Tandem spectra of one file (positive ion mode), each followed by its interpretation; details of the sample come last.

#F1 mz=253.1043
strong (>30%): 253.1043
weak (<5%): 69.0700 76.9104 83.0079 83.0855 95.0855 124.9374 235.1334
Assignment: Ion formula probably C11H18NaO5+. This ion alone may not settle the call. Observed at 10.6 min.

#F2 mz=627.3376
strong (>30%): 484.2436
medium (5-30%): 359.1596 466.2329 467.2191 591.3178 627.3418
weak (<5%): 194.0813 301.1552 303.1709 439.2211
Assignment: Ion C33H47N4O8+, likely [M+H]+ of C33H46N4O8; structure open. Class: Tetrapyrroles and derivatives. (p = 0.79). Observed at 10.7 min.
Fragment ions: 627.3418 = precursor | 591.3178 = C33H43N4O6+ (2 H2O lost) | 484.2436 = C26H34N3O6+ (C7H13NO2 lost) | 467.2191 = C26H31N2O6+ (C7H16N2O2 lost) | 466.2329 = C26H32N3O5+ (C7H15NO3 lost) | 359.1596 = C19H23N2O5+

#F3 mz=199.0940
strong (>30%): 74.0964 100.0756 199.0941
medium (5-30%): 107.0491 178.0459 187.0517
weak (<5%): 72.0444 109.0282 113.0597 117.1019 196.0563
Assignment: Not annotated. Observed at 10.7 min.

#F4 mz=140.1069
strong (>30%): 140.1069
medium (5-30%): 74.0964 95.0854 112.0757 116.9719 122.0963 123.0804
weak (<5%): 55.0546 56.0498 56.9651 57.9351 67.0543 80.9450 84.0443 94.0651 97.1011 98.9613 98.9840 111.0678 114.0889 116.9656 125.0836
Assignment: Ion C8H14NO+, likely [M+H]+ of C8H13NO; structure open. (p = 0.80). Observed at 10.8 min.
Fragment ions: 140.1069 = precursor | 123.0804 = C8H11O+ (NH3 lost) | 122.0963 = C8H12N+ (H2O lost) | 112.0757 = C6H10NO+ (C2H4 lost) | 97.1011 = C7H13+ (HNCO lost) | 95.0854 = C7H11+ (CH3NO lost) | 94.0651 = C6H8N+ (C2H6O lost) | 84.0443 = C4H6NO+ (C4H8 lost) | 74.0964 = C4H12N+ (C4H2O lost) | 67.0543 = C5H7+ (C3H7NO lost) | 56.0498 = C3H6N+ (C5H8O lost) | 55.0546 = C4H7+ (C4H7NO lost)

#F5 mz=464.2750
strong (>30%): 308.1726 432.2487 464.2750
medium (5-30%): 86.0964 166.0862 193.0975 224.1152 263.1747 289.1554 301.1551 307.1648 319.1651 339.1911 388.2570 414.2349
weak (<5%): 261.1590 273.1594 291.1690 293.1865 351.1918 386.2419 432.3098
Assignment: Ion C24H38N3O6+, likely [M+H]+ of C24H37N3O6; structure open. (p = 0.79). Observed at 10.8 min.
Fragment ions: 464.2750 = precursor | 432.2487 = C23H34N3O5+ (CH4O lost) | 339.1911 = C17H27N2O5+ (C7H11NO lost) | 319.1651 = C17H23N2O4+ (C7H15NO2 lost) | 308.1726 = C16H24N2O4+• | 307.1648 = C16H23N2O4+ (C8H15NO2 lost) | 301.1551 = C17H21N2O3+ (C7H17NO3 lost) | 289.1554 = C16H21N2O3+ (C8H17NO3 lost) | 263.1747 = C15H23N2O2+ | 261.1590 = C15H21N2O2+ | 224.1152 = C11H16N2O3+• | 193.0975 = C10H13N2O2+ | 166.0862 = C9H12NO2+ | 86.0964 = C5H12N+

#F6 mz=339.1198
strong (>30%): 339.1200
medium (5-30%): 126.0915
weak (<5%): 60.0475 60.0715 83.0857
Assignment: Ion formula probably C18H20NaO5+. This ion alone may not settle the call. Observed at 10.8 min.

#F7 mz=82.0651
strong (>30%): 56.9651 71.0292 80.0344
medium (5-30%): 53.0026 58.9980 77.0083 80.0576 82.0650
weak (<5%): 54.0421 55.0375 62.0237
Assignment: Ion formula C5H8N+; adduct and structure open. This ion alone may not settle the call. Much of the strong signal is not assigned to this ion. Observed at 10.8 min.

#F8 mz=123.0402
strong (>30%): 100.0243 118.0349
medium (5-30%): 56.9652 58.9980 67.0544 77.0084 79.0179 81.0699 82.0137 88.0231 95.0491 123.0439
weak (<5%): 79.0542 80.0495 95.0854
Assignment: Reads as magnesium adduct ion (MgC4H7N2O+). (p = 0.92). Observed at 10.8 min.

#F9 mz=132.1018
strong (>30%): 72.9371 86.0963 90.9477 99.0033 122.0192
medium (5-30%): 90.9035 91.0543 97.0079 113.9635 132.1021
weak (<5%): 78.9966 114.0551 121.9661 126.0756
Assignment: Ion C6H14NO2+, likely [M+H]+ of C6H13NO2; structure open. Much of the strong signal is not assigned to this ion. Observed at 10.8 min.

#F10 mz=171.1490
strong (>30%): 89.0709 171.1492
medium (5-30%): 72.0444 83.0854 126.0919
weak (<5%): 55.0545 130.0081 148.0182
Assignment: Ion C9H19N2O+, likely [M+H]+ of C9H18N2O; structure open. (p = 0.88). Observed at 10.9 min.
Structure candidates for C9H18N2O [M+H]+, most likely first: 0.27 3-Cyclohexyl-1,1-dimethylurea, CN(C)C(=O)NC1CCCCC1 | 0.73 something else
Fragment ions: 171.1492 = precursor | 126.0919 = C7H12NO+ (C2H7N lost) | 89.0709 = C3H9N2O+ (C6H10 lost) | 83.0854 = C6H11+ (C3H8N2O lost) | 72.0444 = C3H6NO+ (C6H13N lost) | 55.0545 = C4H7+ (C5H12N2O lost)

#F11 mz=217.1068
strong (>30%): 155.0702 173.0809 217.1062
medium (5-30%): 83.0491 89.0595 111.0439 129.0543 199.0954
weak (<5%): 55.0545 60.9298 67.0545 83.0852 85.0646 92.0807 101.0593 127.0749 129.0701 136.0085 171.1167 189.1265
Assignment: Tentatively Lactone G (AA-DEG), O=C1CCCCC(=O)OCCOCCO1 or a related isomer (C10H16O5, [M+H]+). (p = 0.61). Observed at 10.9 min.
Structure candidates for C10H16O5 [M+H]+, most likely first: 0.35 Lactone G (AA-DEG), O=C1CCCCC(=O)OCCOCCO1 | 0.65 something else
Fragment ions: 217.1062 = precursor | 199.0954 = C10H15O4+ (H2O lost) | 173.0809 = C8H13O4+ (C2H4O lost) | 155.0702 = C8H11O3+ (C2H6O2 lost) | 129.0543 = C6H9O3+ (C4H8O2 lost) | 111.0439 = C6H7O2+ (C4H10O3 lost) | 101.0593 = C5H9O2+ (C5H8O3 lost) | 89.0595 = C4H9O2+ (C6H8O3 lost) | 83.0852 = C6H11+ (C4H6O5 lost) | 83.0491 = C5H7O+ (C5H10O4 lost)

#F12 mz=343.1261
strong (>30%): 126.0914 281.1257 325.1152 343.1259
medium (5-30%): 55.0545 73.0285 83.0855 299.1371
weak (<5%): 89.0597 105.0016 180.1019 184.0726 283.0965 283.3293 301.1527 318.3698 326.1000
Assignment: Ion formula probably C16H20N2NaO5+. This ion alone may not settle the call. (p = 0.66). Observed at 10.9 min.
Fragment ions: 343.1259 = precursor | 325.1152 = C16H18N2NaO4+ (H2O lost) | 299.1371 = C15H20N2NaO3+ (CO2 lost) | 281.1257 = C15H18N2NaO2+ (CH2O3 lost) | 126.0914 = C7H12NO+ | 83.0855 = C6H11+ | 73.0285 = C3H5O2+ | 55.0545 = C4H7+

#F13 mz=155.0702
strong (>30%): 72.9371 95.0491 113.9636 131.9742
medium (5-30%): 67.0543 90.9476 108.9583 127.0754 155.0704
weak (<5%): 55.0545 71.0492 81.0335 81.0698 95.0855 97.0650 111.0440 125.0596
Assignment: Ion formula C8H11O3+; adduct and structure open. May be an in-source fragment. Much of the strong signal is not assigned to this ion. Observed at 10.9 min.

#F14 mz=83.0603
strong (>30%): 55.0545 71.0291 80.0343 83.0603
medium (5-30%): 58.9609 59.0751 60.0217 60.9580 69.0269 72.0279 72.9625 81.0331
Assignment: Ion C4H7N2+, likely [M+H]+ of C4H6N2; structure open. Much of the strong signal is not assigned to this ion. Observed at 10.9 min.

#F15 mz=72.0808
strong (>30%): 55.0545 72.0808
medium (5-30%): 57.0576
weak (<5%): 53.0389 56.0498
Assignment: Ion C4H10N+, likely [M+H]+ of C4H9N; structure open. (p = 0.92). Observed at 10.9 min.
Structure candidates, most likely first: 0.19 Pyrrolidine, C1CCNC1 as [M+H]+ | 0.05 1-amino-2-methylpropan-2-ol, CC(C)(O)CN as [M+H-H2O]+ | 0.76 something else
Fragment ions: 72.0808 = precursor | 55.0545 = C4H7+ (NH3 lost)

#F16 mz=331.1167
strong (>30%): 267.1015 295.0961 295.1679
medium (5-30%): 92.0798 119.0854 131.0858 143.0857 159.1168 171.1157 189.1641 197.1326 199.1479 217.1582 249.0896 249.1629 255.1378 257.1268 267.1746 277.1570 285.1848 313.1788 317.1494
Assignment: Ion formula probably C18H19O6+. (p = 0.59). Observed at 11.0 min.
Fragment ions: 295.0961 = C18H15O4+ (2 H2O lost) | 267.1015 = C17H15O3+ (CH2O2 + H2O lost) | 199.1479 = C15H19+ (C3O6 lost) | 197.1326 = C15H17+ (C3H2O6 lost) | 159.1168 = C12H15+ (C6H4O6 lost) | 143.0857 = C11H11+ (C7H8O6 lost) | 131.0858 = C10H11+ | 119.0854 = C9H11+

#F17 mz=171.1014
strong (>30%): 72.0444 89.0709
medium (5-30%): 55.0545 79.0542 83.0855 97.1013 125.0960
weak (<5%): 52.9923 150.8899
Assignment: Ion formula C9H15O3+; adduct and structure open. Observed at 11.0 min.

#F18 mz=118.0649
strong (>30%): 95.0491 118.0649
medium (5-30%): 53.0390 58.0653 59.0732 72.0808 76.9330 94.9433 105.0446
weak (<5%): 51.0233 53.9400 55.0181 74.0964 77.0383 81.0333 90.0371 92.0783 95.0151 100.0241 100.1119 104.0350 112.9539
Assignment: Ion formula C8H8N+; adduct and structure open. Observed at 11.0 min.

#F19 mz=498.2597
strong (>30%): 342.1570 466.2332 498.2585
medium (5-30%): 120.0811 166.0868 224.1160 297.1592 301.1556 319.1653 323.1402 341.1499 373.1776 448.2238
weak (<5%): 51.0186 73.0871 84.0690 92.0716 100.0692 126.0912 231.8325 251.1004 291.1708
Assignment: Mass differences fit CH4O to 466.2332. Fragments with one fitting formula: 166.0868 C9H12NO2+, 120.0811 C8H10N+. Commonly read as 120.0811 (phenylalanine immonium), though other structures fit. Observed at 11.0 min.

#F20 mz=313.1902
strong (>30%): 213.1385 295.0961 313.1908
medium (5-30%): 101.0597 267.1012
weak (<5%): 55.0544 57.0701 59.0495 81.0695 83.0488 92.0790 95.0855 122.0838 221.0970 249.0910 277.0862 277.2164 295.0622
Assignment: Fragments with one fitting formula: 101.0597 C5H9O2+, 95.0855 C7H11+, 83.0488 C5H7O+, 55.0544 C4H7+. Observed at 11.1 min.

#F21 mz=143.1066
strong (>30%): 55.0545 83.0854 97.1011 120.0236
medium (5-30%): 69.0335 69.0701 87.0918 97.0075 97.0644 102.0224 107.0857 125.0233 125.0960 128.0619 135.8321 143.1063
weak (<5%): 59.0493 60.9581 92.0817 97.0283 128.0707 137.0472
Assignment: Ion C8H15O2+, likely [M+H]+ of C8H14O2; structure open. Class: Lactones. (p = 0.91). Observed at 11.1 min.
Structure candidates for C8H14O2 [M+H]+, most likely first: 0.19 CCCC1CCCC(=O)O1 | 0.11 Cyclohexylacetic acid, O=C(O)CC1CCCCC1 | 0.05 gamma-Octanolactone, CCCCC1CCC(=O)O1 | 0.05 4,7-dimethyloxepan-2-one, CC1CCC(C)OC(=O)C1 | 0.60 something else
Fragment ions: 143.1063 = precursor | 125.0960 = C8H13O+ (H2O lost) | 107.0857 = C8H11+ (2 H2O lost) | 97.1011 = C7H13+ (CH2O2 lost) | 97.0644 = C6H9O+ (C2H6O lost) | 83.0854 = C6H11+ (C2H4O2 lost) | 69.0701 = C5H9+ (C3H6O2 lost) | 69.0335 = C4H5O+ (C4H10O lost) | 59.0493 = C3H7O+ (C5H8O lost) | 55.0545 = C4H7+ (C4H8O2 lost)

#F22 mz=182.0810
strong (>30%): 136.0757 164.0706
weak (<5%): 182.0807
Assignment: Ion C9H12NO3+, likely [M+H]+ of C9H11NO3; structure open. (p = 0.90). Observed at 11.1 min.
Fragment ions: 182.0807 = precursor | 164.0706 = C9H10NO2+ (H2O lost) | 136.0757 = C8H10NO+ (CH2O2 lost)

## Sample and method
Sample origin: Homo sapiens
Extract: lyophilized
Material: stool
Method: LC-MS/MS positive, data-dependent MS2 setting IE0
Treatment: vegan diet
Dataset: Metabolomic Profiling of Biological Reference Materials using a Multi-Platform High Resolution Mass Spectrometric Approach
Accession: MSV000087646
